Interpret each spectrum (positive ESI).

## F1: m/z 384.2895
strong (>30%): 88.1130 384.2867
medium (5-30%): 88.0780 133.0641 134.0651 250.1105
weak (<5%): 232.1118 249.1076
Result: Formula candidates: C25H38NO2+ (score 0.31, explains 32%). Low-mass fragments fit 88.1130 C5H14N+. tR 1.3 min.

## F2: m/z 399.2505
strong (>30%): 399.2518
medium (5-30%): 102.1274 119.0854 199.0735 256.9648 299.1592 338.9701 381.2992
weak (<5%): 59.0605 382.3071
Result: Tentative composition C18H40O7P+. tR 1.3 min.

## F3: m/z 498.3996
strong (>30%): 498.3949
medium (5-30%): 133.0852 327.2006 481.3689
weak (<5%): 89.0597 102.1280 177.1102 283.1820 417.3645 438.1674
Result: Low-mass fragments fit 102.1280 C6H16N+, 89.0597 C4H9O2+. tR 1.3 min.

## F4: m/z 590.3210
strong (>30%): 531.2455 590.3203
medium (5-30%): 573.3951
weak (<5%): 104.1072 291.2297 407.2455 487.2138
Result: Probably LPC 22:6, C30H50NO7P, as [M+Na]+. tR 1.3 min.
Fragment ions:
  104.1072: C5H14NO+
  291.2297: C17H32NaO2+
  531.2455: C27H41NaO7P+
  590.3203: C30H50NNaO7P+ precursor

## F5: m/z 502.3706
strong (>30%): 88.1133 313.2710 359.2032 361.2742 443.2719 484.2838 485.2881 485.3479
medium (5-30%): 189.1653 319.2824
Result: Tentative composition C27H52NO7+. A better scan would help confirm this. tR 1.4 min.

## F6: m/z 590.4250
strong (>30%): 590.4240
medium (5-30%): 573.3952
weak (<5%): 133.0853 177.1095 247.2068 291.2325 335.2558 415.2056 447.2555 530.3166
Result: Tentative composition C31H60NO9+. A better scan would help confirm this. tR 1.5 min.

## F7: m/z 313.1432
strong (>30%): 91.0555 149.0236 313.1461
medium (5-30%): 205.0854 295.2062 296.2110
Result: Likely Benzyl butyl phthalate, CCCCOC(=O)c1ccccc1C(=O)OCc1ccccc1 or a close isomer (C19H20O4, [M+H]+). A better scan would help confirm this. tR 1.5 min.
Fragment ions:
  149.0236: C8H5O3+
  205.0854: C12H13O3+
  313.1461: C19H21O4+ precursor
Candidates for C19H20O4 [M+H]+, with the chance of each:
  80% Benzyl butyl phthalate, CCCCOC(=O)c1ccccc1C(=O)OCc1ccccc1
  20% other

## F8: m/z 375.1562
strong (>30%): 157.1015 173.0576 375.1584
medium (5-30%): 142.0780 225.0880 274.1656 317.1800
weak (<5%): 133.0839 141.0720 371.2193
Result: Ion C22H24NaO4+, likely [M+Na]+ of C22H24O4; structure open. tR 1.5 min.
Fragment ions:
  142.0780: C11H10+•
  157.1015: C12H13+
  173.0576: C9H10NaO2+
  225.0880: C13H14NaO2+
  375.1584: C22H24NaO4+ precursor

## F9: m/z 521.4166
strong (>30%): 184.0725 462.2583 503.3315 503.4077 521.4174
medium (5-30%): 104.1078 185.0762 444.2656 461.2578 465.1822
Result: Precursor loses H2O to 503.4077. Low-mass fragments fit 104.1078 C5H14NO+. Commonly read as 104.1078 (choline), though other structures fit. tR 1.5 min.

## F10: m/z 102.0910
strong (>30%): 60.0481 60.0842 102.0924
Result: Tentative composition C5H12NO+. tR 1.5 min.

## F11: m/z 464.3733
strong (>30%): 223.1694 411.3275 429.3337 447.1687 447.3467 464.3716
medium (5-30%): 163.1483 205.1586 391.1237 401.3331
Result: Ion C28H50NO4+, likely [M+NH4]+ of C28H46O4; structure open. tR 1.5 min.
Fragment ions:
  163.1483: C12H19+
  205.1586: C14H21O+
  223.1694: C14H23O2+
  411.3275: C28H43O2+
  447.3467: C28H47O4+
  464.3716: C28H50NO4+ precursor

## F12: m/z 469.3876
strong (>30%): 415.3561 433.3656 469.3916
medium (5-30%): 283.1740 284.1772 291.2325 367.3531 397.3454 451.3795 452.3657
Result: Ion C28H53O5+, likely [M+H]+ of C28H52O5; structure open. A better scan would help confirm this. tR 1.5 min.
Fragment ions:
  397.3454: C28H45O+
  415.3561: C28H47O2+
  433.3656: C28H49O3+
  451.3795: C28H51O4+
  469.3916: C28H53O5+ precursor

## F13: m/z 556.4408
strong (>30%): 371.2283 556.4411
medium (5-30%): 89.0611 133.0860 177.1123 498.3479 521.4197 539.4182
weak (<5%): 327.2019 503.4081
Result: [M+NH4]+ of C28H58O9; a weak lead is Octaethylene glycol monododecyl ether, CCCCCCCCCCCCOCCOCCOCCOCCOCCOCCOCCOCCO or something close to it. tR 1.5 min.
Fragment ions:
  133.0860: C6H13O3+
  177.1123: C8H17O4+
  327.2019: C14H31O8+
  371.2283: C16H35O9+
  539.4182: C28H59O9+
  556.4411: C28H62NO9+ precursor
Candidates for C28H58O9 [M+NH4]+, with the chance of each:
  60% Octaethylene glycol monododecyl ether, CCCCCCCCCCCCOCCOCCOCCOCCOCCOCCOCCOCCO
  3% CCCCCCCCCCC(C)OCCOCCOCCOCCOCCOCCOCCOCCO (in silico)
  37% other

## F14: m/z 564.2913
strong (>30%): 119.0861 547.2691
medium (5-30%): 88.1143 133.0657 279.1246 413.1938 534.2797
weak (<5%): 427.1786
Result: Tentative composition C33H42NO7+. tR 1.5 min.
Fragment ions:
  119.0861: C9H11+
  133.0657: C9H9O+
  279.1246: C15H19O5+
  413.1938: C24H29O6+
  547.2691: C33H39O7+

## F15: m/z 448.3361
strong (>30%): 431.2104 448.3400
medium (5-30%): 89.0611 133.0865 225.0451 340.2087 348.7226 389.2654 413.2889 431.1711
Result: Precursor loses C3H9N to 389.2654. Low-mass fragments fit 133.0865 C6H13O3+. tR 1.6 min.

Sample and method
Species: Homo sapiens
Sample: treatment: rest; clinical group: healthy control; method: reversed-phase LC-MS, positive mode, QTOF; material: plasma
Data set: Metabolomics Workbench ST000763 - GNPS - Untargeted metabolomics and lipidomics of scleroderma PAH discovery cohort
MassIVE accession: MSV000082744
